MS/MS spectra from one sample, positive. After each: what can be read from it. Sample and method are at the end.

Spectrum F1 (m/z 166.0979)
59.061(3), 83.025(10) C3H3N2O+ loss of C5H9N, 83.061(9) C4H7N2+ loss of C4H5NO, 84.045(2), 95.086(2), 98.072(2), 107.061(3), 107.086(4), 109.065(2), 109.076(4), 109.102(3), 119.086(2), 121.101(4), 122.072(5) C6H8N3+ loss of C2H4O, 123.081(6), 123.092(3), 124.051(7) C5H6N3O+ loss of C3H6, 124.087(100) C6H10N3+ loss of C2H2O, 125.082(44), 125.090(6), 138.103(2), 147.080(2), 148.087(8) C8H10N3+ loss of H2O, 149.096(2), 150.103(5), 164.107(2), 164.118(3), 166.098(23) C8H12N3O+ precursor
Interpretation: Ion C8H12N3O+, likely [M+H]+ of C8H11N3O; structure open. Estimated probability 0.87. It comes off at 13.6 min.
Candidates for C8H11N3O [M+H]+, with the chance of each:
N-(2,5-dimethylpyrimidin-4-yl)acetamide, CC(=O)Nc1nc(C)ncc1C (in silico) 0.09
CC(=O)Nc1cnc(C)nc1C (in silico) 0.04
CC(=O)Nc1nc(C)cnc1C (in silico) 0.04
other 0.83

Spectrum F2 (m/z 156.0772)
58.066(11) C3H8N+ loss of C3H2N2O2, 69.045(13) C3H5N2+ loss of C3H5NO2, 70.066(8) C4H8N+ loss of C2H2N2O2, 72.045(17) C3H6NO+ loss of C3H4N2O, 72.081(15) C4H10N+ loss of C2N2O2, 95.086(18), 97.065(15), 97.076(11) C5H9N2+ loss of CHNO2, 98.048(100), 98.072(8) C4H8N3+ loss of C2H2O2, 99.056(7) C4H7N2O+ loss of C2H3NO, 109.065(12), 109.102(13), 110.072(72) C5H8N3+ loss of CH2O2, 111.092(14), 112.087(19) C5H10N3+ loss of CO2, 113.071(7) C5H9N2O+ loss of HNCO, 113.082(16), 113.108(7), 113.964(8), 114.066(22) C4H8N3O+ loss of C2H2O, 114.103(32), 137.096(7), 138.066(11) C6H8N3O+ loss of H2O, 138.103(10), 139.074(92) C6H9N3O+•, 154.098(17), 154.134(9)
Interpretation: Ion C6H10N3O2+, likely [M+H]+ of C6H9N3O2; structure open. Estimated probability 0.78. It comes off at 13.7 min.

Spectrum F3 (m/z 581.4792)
55.055(11) C4H7+, 57.071(30) C4H9+, 67.055(19) C5H7+, 69.071(16) C5H9+, 71.086(22) C5H11+, 81.071(29) C6H9+, 83.086(15) C6H11+, 85.102(23) C6H13+, 95.086(32) C7H11+, 97.102(19) C7H13+, 109.102(25) C8H13+, 113.096(11) C7H13O+, 121.101(15) C9H13+, 123.117(17) C9H15+, 125.096(30) C8H13O+, 135.117(11) C10H15+, 141.127(23) C9H17O+, 155.107(51) C9H15O2+, 205.195(8) C15H25+, 223.206(25) C15H27O+, 233.190(9) C16H25O+, 251.201(33) C16H27O2+, 313.274(100) C19H37O3+, 314.277(19), 325.237(32) C19H33O4+, 563.468(68) C35H63O5+ loss of H2O, 564.472(23), 579.534(10)
Interpretation: Best ion formula, uncertain: C35H65O6+. Class: Glycerolipids. Estimated probability 0.77. It comes off at 13.4 min.

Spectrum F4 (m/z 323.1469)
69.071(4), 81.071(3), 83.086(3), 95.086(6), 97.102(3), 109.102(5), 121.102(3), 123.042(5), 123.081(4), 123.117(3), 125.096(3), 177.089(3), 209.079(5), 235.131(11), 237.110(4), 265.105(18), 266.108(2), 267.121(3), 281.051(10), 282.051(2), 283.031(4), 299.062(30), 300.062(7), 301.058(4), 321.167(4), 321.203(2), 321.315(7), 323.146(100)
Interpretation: Neutral losses: C6H10O4 to 177.089. Low-mass fragments fit 123.117 C9H15+, 121.102 C9H13+, 109.102 C8H13+, 97.102 C7H13+, 95.086 C7H11+, 83.086 C6H11+, 81.071 C6H9+, 69.071 C5H9+. It comes off at 13.6 min.

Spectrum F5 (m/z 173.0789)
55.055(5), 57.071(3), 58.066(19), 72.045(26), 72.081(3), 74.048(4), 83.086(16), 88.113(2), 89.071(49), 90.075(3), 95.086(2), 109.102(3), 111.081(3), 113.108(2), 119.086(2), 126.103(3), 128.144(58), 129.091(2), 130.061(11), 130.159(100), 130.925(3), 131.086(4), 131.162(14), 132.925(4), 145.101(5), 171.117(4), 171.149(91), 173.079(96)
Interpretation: No confident match or formula. It comes off at 13.6 min.

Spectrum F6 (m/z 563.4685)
55.055(8) C4H7+, 57.034(7) C3H5O+, 57.071(22) C4H9+, 67.055(16) C5H7+, 69.071(11) C5H9+, 71.086(16) C5H11+, 81.070(29) C6H9+, 83.086(11) C6H11+, 85.102(25) C6H13+, 93.070(6) C7H9+, 95.086(31) C7H11+, 97.102(12) C7H13+, 109.102(20) C8H13+, 113.096(15) C7H13O+, 121.101(12) C9H13+, 123.117(14) C9H15+, 125.096(21) C8H13O+, 135.117(10) C10H15+, 141.127(47) C9H17O+, 155.107(100) C9H15O2+, 156.110(8), 205.195(7) C15H25+, 223.206(39) C15H27O+, 224.209(7), 251.200(30) C16H27O2+, 269.211(11) C16H29O3+, 313.274(19) C19H37O3+, 563.467(75) C35H63O5+ precursor
Interpretation: Best ion formula, uncertain: C35H63O5+. It comes off at 13.3 min.

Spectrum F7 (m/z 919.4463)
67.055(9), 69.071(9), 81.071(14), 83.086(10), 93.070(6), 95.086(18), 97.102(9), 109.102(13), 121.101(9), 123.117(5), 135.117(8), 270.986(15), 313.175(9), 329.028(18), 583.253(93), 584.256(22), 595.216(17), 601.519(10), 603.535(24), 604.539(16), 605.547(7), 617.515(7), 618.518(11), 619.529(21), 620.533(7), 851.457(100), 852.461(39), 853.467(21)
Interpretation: Low-mass fragments fit 135.117 C10H15+, 123.117 C9H15+, 121.101 C9H13+, 109.102 C8H13+, 97.102 C7H13+, 95.086 C7H11+, 93.070 C7H9+, 83.086 C6H11+, 81.071 C6H9+, 69.071 C5H9+, 67.055 C5H7+. It comes off at 13.4 min.

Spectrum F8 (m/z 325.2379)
55.019(18) C3H3O+, 55.055(17) C4H7+, 57.071(15) C4H9+, 67.055(24) C5H7+, 69.071(18) C5H9+, 81.071(41) C6H9+, 83.086(15) C6H11+, 85.102(21) C6H13+, 93.070(20) C7H9+, 95.086(38) C7H11+, 97.102(25) C7H13+, 107.086(21) C8H11+, 109.102(38) C8H13+, 113.096(22) C7H13O+, 121.101(35) C9H13+, 123.117(24) C9H15+, 125.096(96) C8H13O+, 135.117(26) C10H15+ loss of C9H18O4, 141.127(48) C9H17O+ loss of C10H16O3, 155.107(77) C9H15O2+ loss of C10H18O2, 205.195(19) C15H25+ loss of C4H8O4, 223.206(44) C15H27O+ loss of C4H6O3, 233.190(18) C16H25O+ loss of C3H8O3, 237.110(17), 251.201(53) C16H27O2+ loss of C3H6O2, 267.121(16), 323.146(17), 325.237(100) C19H33O4+ precursor
Interpretation: Best ion formula, uncertain: C19H33O4+. Estimated probability 0.88. It comes off at 13.4 min.

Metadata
Listed for the study as a whole: Synechococcus, environmental samples
MS platform: Q Exactive HF-X
Preparation in this study: Solid-phase extracted (PPL) marine DOM samples; LC-MS/MS on Q Exactive HF-X, positive ionisation, MS2 acquisition.
Method: positive mode, MS2, Q Exactive HF-X
Dataset: DOM Interlab-LCMS 2021 - lab 18
